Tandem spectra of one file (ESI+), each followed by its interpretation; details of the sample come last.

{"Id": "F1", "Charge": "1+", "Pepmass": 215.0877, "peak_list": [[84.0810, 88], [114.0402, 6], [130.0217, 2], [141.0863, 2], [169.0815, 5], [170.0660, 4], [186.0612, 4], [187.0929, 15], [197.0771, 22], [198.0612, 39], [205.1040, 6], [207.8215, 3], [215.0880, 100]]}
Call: Precursor loses NH3 to 198.0612, H2O to 197.0771, CO to 187.0929. It comes off at 1.2 min.

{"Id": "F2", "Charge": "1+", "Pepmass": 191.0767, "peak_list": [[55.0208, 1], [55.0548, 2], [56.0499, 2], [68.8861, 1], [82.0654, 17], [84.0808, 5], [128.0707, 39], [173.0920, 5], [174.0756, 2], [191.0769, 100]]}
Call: Not annotated. It comes off at 1.3 min.

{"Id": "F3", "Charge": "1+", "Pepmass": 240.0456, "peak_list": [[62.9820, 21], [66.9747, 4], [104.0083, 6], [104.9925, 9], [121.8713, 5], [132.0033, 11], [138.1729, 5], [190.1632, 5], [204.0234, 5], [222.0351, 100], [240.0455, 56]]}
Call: Precursor loses H2O to 222.0351. Candidate ion formulas, none certain: C7H15NO4PS+ (48% of fragment height). It comes off at 1.3 min.

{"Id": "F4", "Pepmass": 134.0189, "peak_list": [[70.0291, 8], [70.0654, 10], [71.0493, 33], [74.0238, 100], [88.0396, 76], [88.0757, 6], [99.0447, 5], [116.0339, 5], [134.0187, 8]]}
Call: Unassigned. It comes off at 1.3 min.

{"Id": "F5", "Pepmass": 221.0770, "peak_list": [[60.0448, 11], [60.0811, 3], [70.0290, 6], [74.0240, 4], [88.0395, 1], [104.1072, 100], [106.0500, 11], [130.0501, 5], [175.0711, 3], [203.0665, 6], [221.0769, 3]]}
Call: Ion formula probably C7H13N2O6+. Some main peaks are unassigned, so the spectrum may be mixed. It comes off at 1.3 min.

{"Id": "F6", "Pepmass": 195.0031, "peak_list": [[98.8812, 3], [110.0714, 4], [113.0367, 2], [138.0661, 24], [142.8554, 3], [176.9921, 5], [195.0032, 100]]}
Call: Ion formula probably C3H9NaO6P+. It comes off at 1.4 min.

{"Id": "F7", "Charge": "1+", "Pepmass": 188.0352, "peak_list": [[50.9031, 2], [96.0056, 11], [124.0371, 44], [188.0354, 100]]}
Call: [M+Na]+ of C5H11NO3S; best candidate, uncertain: Methionine sulfoxide, C[S+]([O-])CCC(N)C(=O)O. Likely class: Carboxylic acids and derivatives. It comes off at 1.4 min.
Possible structures for C5H11NO3S [M+Na]+ (probability): Methionine sulfoxide, C[S+]([O-])CCC(N)C(=O)O (0.66); something else (0.34)
Peak formulas, by exact mass: 96.0056 C2H3NNaO2+; 124.0371 C4H7NNaO2+; 188.0354 precursor

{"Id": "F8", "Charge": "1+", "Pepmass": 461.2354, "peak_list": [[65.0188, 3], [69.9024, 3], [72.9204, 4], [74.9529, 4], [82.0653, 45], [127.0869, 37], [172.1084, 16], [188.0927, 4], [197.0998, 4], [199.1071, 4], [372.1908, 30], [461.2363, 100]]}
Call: Ion formula probably C18H33N6O8+. It comes off at 1.5 min.
Possible structures for C18H32N6O8 [M+H]+ (probability): CC(NC(=O)C(N)CCCC(N)C(N)=O)C(=O)NC(C)C(=O)NC(CCC(=O)O)C(=O)O (in silico) (0.12); something else (0.88)
Peak formulas, by exact mass: 82.0653 C5H8N+; 127.0869 C6H11N2O+; 172.1084 C7H14N3O2+; 461.2363 precursor

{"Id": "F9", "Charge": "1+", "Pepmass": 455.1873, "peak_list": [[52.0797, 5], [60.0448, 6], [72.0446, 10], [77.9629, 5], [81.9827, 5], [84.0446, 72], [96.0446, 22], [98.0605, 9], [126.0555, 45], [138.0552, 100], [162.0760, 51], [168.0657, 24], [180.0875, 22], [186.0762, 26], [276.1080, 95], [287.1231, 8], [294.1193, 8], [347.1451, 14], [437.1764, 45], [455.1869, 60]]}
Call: [M+H]+ of C17H30N2O12; probably (NAG)(MUR)-None, CC(=O)NC1C(OC2C(CO)OC(O)C(N)C2OC(C)C(=O)O)OC(CO)C(O)C1O or a near isomer. It comes off at 1.5 min.
Peak formulas, by exact mass: 60.0448 C2H6NO+; 72.0446 C3H6NO+; 84.0446 C4H6NO+; 96.0446 C5H6NO+; 98.0605 C5H8NO+; 126.0555 C6H8NO2+; 138.0552 C7H8NO2+; 162.0760 C6H12NO4+; 168.0657 C8H10NO3+; 180.0875 C6H14NO5+; 186.0762 C8H12NO4+; 276.1080 C11H18NO7+; 294.1193 C11H20NO8+; 347.1451 C14H23N2O8+; 437.1764 C17H29N2O11+; 455.1869 precursor

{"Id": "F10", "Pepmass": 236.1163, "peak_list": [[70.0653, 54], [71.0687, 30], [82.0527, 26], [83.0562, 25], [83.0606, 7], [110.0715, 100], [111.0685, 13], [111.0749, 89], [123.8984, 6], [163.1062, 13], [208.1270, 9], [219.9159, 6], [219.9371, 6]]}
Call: By mass alone: 110.0715 C5H8N3+, 83.0606 C4H7N2+, 70.0653 C4H8N+. Possible markers: 110.0715 (histidine immonium), 70.0653 (proline immonium). It comes off at 1.6 min.

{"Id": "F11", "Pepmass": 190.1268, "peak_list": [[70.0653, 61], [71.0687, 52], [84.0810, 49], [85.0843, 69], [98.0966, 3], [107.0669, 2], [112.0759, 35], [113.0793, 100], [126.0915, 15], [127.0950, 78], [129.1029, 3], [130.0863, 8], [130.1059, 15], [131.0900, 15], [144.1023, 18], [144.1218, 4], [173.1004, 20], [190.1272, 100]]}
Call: Ion formula C8H17N2O3+; adduct and structure open. The selected precursor is its M+1 isotope peak. It comes off at 2.2 min.

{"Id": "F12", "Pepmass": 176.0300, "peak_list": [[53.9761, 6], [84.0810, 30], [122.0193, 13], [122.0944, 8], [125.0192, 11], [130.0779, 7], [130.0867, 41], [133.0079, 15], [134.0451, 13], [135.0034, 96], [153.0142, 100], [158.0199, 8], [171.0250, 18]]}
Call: No confident match or formula. It comes off at 2.3 min.

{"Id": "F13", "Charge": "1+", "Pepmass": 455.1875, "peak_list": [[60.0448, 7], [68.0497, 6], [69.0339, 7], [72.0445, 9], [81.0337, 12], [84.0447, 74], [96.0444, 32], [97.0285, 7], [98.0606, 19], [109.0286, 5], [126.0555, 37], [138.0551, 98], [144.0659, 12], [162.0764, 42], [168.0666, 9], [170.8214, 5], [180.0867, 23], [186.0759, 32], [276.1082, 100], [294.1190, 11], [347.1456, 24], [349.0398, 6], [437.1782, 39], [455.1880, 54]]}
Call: [M+H]+ of C17H30N2O12; probably (NAG)(MUR)-None, CC(=O)NC1C(OC2C(CO)OC(O)C(N)C2OC(C)C(=O)O)OC(CO)C(O)C1O or a near isomer. It comes off at 2.3 min.
Peak formulas, by exact mass: 60.0448 C2H6NO+; 68.0497 C4H6N+; 69.0339 C4H5O+; 72.0445 C3H6NO+; 81.0337 C5H5O+; 84.0447 C4H6NO+; 96.0444 C5H6NO+; 97.0285 C5H5O2+; 98.0606 C5H8NO+; 109.0286 C6H5O2+; 126.0555 C6H8NO2+; 138.0551 C7H8NO2+; 144.0659 C6H10NO3+; 162.0764 C6H12NO4+; 168.0666 C8H10NO3+; 180.0867 C6H14NO5+; 186.0759 C8H12NO4+; 276.1082 C11H18NO7+; 294.1190 C11H20NO8+; 347.1456 C14H23N2O8+; 437.1782 C17H29N2O11+; 455.1880 precursor

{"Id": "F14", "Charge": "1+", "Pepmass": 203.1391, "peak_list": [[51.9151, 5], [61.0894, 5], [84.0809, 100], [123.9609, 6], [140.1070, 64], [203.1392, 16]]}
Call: Likely formula C9H18N2O3 ([M+H]+, ion C9H19N2O3+). Likely class: Carboxylic acids and derivatives. It comes off at 2.8 min.
Possible structures for C9H18N2O3 [M+H]+ (probability): 6-amino-2-(2-oxopropylamino)hexanoic acid, CC(=O)CNC(CCCCN)C(=O)O (0.22); N(6)-acetonyllysine, CC(=O)CNCCCCC(N)C(=O)O (0.09); N6-Propionyl-lysine, CCC(=O)NCCCCC(N)C(=O)O (0.08); something else (0.61)
Peak formulas, by exact mass: 84.0809 C5H10N+; 140.1070 C8H14NO+; 203.1392 precursor

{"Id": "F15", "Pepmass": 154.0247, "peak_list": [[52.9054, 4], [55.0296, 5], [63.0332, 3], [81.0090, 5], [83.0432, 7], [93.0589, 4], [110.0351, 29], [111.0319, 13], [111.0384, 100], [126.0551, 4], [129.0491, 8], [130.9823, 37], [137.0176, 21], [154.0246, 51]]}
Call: Precursor loses CO2 to 110.0351. By mass alone: 110.0351 C4H4N3O+. It comes off at 2.9 min.

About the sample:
Species: Camellia sinensis
Instrument: Thermo Q-Exactive Focus
Preparation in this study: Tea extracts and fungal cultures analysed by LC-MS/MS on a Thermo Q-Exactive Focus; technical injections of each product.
Material: dark tea leaves
Dataset: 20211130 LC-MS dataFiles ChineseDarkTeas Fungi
